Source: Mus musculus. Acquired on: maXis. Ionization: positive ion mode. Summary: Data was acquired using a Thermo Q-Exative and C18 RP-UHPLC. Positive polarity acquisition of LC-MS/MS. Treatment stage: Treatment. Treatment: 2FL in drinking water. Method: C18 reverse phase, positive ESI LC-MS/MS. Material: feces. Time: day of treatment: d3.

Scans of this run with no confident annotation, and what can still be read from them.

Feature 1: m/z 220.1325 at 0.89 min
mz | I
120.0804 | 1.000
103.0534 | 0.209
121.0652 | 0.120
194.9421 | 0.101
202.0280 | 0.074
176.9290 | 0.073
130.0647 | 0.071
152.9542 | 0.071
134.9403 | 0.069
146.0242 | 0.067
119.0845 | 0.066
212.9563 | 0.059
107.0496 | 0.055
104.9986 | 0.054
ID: C13H18NO2+; most likely C13H17NO2 as [M+H]+. No structure assigned.
Annotated peaks: 130.0647 = C9H8N+; 121.0652 = C8H9O+; 120.0804 = C8H10N+; 119.0845 = C9H11+; 107.0496 = C7H7O+; 103.0534 = C8H7+

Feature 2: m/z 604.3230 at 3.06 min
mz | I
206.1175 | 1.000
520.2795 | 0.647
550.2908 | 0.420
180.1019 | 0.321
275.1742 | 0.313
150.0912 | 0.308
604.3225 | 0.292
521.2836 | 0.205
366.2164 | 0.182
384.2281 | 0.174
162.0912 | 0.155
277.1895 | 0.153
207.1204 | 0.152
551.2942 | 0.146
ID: Precursor loses 3 H2O to 550.2908. Formula candidates: C31H46N3O9+ (100% of fragment height). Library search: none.

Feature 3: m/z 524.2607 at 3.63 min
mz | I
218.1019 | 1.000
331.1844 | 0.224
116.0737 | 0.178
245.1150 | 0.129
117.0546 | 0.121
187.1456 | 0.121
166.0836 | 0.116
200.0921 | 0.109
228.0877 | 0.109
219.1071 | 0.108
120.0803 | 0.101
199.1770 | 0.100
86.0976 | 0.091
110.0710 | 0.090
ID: Small ions: 120.0803 C8H10N+, 117.0546 C5H9O3+. No confident formula. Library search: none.

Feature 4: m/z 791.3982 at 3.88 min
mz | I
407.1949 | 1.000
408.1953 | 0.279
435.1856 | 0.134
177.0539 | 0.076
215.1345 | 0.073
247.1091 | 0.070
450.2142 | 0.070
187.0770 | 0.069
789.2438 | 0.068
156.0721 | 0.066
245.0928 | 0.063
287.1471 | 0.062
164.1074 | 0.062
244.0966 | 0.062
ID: C44H56N4NaO8+; most likely C22H28N2O4 as [2M+Na]+. No structure assigned. This ion alone may not settle the call.
Annotated peaks: 247.1091 = C16H16NaO+; 244.0966 = C14H14NO3+; 177.0539 = C10H9O3+; 164.1074 = C10H14NO+

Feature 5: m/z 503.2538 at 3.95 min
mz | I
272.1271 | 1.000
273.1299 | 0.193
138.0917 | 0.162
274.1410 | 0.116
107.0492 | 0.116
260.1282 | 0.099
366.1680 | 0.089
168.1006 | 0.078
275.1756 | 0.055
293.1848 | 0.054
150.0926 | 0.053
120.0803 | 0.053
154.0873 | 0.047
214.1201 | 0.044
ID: Small ions: 138.0917 C8H12NO+, 120.0803 C8H10N+. No confident formula. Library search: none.

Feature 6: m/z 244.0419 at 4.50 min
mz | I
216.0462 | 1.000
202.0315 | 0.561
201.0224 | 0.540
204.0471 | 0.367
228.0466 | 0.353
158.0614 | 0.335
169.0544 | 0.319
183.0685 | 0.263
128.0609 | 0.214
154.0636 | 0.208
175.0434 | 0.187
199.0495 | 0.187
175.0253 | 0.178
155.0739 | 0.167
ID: Ion formula probably C13H10NO2S+.

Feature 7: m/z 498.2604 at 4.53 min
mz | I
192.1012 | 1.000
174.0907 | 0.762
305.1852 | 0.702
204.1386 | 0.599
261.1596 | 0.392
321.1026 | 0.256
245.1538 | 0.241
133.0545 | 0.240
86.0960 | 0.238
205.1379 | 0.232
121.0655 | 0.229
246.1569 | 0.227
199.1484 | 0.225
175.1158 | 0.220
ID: Small ions: 121.0655 C8H9O+, 86.0960 C5H12N+. Possible markers: 86.0960 (leucine or isoleucine immonium). No confident formula. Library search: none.

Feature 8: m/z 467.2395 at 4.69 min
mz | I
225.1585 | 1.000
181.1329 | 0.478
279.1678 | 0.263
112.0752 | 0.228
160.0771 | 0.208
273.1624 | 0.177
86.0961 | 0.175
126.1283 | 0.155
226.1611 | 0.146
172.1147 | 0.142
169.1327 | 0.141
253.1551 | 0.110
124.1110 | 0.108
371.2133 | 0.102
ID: Small ions: 126.1283 C8H16N+, 86.0961 C5H12N+. Possible markers: 86.0961 (leucine or isoleucine immonium). No confident formula. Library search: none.

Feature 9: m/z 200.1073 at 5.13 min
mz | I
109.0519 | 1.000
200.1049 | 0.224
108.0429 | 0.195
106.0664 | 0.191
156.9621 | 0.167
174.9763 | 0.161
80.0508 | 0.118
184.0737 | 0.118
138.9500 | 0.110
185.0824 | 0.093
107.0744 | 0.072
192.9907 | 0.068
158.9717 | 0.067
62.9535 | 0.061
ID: Composition C13H14NO+; not identified further. A better scan would help confirm this.

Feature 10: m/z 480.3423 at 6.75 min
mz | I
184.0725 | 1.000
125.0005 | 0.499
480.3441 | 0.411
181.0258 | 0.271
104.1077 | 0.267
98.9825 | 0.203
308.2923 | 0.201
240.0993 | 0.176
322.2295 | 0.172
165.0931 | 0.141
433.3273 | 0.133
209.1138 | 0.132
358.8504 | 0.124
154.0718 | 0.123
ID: C24H51NO6P+; most likely C24H50NO6P as [M+H]+. No structure assigned. Class: Glycerophospholipids. A better scan would help confirm this.
Annotated peaks: 480.3441 = C24H51NO6P+ precursor; 308.2923 = C20H38NO+; 240.0993 = C8H19NO5P+; 184.0725 = C5H15NO4P+; 181.0258 = C5H10O5P+; 125.0005 = C2H6O4P+; 104.1077 = C5H14NO+

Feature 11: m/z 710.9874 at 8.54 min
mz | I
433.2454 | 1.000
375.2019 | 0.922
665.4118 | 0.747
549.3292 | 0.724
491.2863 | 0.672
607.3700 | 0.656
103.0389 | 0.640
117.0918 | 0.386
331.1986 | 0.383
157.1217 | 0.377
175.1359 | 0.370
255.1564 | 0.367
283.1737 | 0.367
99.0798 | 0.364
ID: Small ions: 117.0918 C6H13O2+, 103.0389 C4H7O3+. No confident formula. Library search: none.

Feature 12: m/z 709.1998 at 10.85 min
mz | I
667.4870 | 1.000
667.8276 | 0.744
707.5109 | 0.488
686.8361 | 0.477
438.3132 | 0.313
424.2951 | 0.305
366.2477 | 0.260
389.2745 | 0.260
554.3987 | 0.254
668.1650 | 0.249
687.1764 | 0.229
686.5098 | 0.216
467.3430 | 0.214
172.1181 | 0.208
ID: Small ions: 172.1181 C6H14N5O+. No confident formula. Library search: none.
